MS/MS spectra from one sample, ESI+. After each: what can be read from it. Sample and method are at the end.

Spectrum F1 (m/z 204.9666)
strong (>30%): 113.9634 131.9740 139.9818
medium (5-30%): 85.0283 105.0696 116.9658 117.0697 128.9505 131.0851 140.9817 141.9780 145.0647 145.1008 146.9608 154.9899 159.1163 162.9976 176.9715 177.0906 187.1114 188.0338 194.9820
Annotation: Reads as inorganic or metal-containing ion. Eluted at 748 s.

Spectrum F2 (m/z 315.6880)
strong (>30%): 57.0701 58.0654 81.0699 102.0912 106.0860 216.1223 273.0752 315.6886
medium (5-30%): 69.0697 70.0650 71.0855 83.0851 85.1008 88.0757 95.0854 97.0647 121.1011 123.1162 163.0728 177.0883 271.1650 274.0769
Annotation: By mass alone: 106.0860 C4H12NO2+, 102.0912 C5H12NO+, 97.0647 C6H9O+, 95.0854 C7H11+, 88.0757 C4H10NO+, 85.1008 C6H13+, 83.0851 C6H11+, 81.0699 C6H9+, 71.0855 C5H11+, 70.0650 C4H8N+, 69.0697 C5H9+, 58.0654 C3H8N+, 57.0701 C4H9+. Formula: undetermined. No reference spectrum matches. Eluted at 352 s.

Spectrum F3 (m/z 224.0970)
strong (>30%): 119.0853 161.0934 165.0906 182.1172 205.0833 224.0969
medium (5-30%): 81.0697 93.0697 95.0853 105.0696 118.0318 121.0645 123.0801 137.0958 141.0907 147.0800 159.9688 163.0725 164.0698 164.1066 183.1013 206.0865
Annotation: By mass alone: 164.1066 C10H14NO+. Formula: undetermined. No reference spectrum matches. Eluted at 147 s.

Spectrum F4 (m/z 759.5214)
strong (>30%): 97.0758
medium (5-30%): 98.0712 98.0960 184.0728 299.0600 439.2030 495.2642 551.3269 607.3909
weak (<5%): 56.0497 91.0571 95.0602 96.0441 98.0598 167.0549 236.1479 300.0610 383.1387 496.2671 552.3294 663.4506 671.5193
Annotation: By mass alone: 98.0960 C6H12N+, 98.0712 C4H8N3+, 97.0758 C5H9N2+. Formula: undetermined. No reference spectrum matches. Eluted at 680 s.

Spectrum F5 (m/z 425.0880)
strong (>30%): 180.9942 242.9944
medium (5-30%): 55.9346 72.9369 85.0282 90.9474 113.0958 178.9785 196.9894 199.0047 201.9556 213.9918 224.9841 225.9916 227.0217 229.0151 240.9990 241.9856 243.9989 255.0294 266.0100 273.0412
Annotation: By mass alone: 113.0958 C7H13O+, 85.0282 C4H5O2+. Formula: undetermined. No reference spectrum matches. Eluted at 157 s.

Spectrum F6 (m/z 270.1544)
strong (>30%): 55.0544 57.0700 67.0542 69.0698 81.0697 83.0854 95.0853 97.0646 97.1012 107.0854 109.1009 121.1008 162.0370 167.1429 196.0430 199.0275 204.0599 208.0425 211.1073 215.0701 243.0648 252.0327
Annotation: By mass alone: 69.0698 C5H9+, 67.0542 C5H7+, 57.0700 C4H9+, 55.0544 C4H7+. Tentative formulas, best first: C10H24NO7+ (55% of fragment height). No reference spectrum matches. Eluted at 54 s.

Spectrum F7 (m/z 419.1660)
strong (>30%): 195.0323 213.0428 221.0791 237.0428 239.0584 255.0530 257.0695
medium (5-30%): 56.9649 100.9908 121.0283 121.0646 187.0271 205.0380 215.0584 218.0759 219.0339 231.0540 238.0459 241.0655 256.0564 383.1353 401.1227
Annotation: Best ion formula, uncertain: C20H28NaO8+. This scan alone may not settle the call. Much of the strong signal is not assigned to this ion. Eluted at 152 s.

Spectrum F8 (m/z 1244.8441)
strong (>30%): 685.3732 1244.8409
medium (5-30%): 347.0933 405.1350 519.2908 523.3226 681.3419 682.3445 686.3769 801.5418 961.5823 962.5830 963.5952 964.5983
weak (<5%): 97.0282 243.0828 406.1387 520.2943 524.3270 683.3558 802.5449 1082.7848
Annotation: By mass alone: 97.0282 C5H5O2+. Formula: undetermined. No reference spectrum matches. Eluted at 663 s.

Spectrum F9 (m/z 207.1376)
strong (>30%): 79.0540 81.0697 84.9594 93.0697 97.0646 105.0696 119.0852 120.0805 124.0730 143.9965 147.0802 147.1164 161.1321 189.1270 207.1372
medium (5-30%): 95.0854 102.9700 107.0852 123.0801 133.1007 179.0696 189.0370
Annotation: Neutral losses: H2O to 189.1270, CH2O2 to 161.1321, C2H4O2 to 147.1164. By mass alone: 161.1321 C12H17+, 147.1164 C11H15+, 133.1007 C10H13+, 123.0801 C8H11O+, 119.0852 C9H11+, 107.0852 C8H11+, 105.0696 C8H9+, 97.0646 C6H9O+, 95.0854 C7H11+, 93.0697 C7H9+, 81.0697 C6H9+, 79.0540 C6H7+. Formula: undetermined. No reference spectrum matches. Eluted at 76 s.

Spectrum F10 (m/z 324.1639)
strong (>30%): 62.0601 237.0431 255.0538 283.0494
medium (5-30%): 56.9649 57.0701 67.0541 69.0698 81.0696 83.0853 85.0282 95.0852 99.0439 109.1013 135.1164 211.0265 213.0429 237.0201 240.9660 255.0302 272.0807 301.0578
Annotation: Best ion formula, uncertain: C13H26NO8+. Another ion of the same compound would help confirm this. Much of the strong signal is not assigned to this ion. Eluted at 83 s.

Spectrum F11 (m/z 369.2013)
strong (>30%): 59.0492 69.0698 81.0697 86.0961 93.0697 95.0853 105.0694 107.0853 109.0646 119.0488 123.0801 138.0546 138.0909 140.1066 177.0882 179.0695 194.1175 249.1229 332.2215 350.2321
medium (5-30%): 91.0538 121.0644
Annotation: By mass alone: 140.1066 C8H14NO+, 138.0909 C8H12NO+, 138.0546 C7H8NO2+, 123.0801 C8H11O+, 121.0644 C8H9O+, 109.0646 C7H9O+, 107.0853 C8H11+, 105.0694 C8H9+, 95.0853 C7H11+, 93.0697 C7H9+, 91.0538 C7H7+, 86.0961 C5H12N+, 81.0697 C6H9+, 69.0698 C5H9+, 59.0492 C3H7O+. Often a marker: 91.0538 (benzyl or tropylium), 86.0961 (leucine or isoleucine immonium); isomers are possible. Tentative formulas, best first: C18H29N2O6+ (86% of fragment height). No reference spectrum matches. Eluted at 247 s.

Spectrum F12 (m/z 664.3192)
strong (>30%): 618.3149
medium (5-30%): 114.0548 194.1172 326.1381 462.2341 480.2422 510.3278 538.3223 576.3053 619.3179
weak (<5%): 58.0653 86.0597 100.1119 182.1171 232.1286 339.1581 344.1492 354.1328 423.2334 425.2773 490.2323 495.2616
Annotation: Neutral losses: CH2O2 to 618.3149. By mass alone: 114.0548 C5H8NO2+. Formula: undetermined. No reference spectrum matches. Eluted at 315 s.

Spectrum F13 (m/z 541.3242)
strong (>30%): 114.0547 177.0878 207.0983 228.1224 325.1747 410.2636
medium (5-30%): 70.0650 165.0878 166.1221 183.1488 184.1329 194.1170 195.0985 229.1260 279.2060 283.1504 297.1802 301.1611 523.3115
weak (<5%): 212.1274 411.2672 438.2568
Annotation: By mass alone: 166.1221 C10H16NO+, 114.0547 C5H8NO2+, 70.0650 C4H8N+. Tentative formulas, best first: C29H46N2NaO6+ (97% of fragment height). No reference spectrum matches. Eluted at 267 s.

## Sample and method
Source: Alternaria
Acquired on: Q Exactive
Study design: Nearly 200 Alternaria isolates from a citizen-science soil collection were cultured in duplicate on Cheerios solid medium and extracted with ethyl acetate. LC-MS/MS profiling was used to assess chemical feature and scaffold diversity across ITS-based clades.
Material: fungal culture extract
Method: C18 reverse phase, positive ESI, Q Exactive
Extract: ethyl acetate
Time: 3 weeks
Data set: Chemical and Genetic Fungal Diversity
Accession: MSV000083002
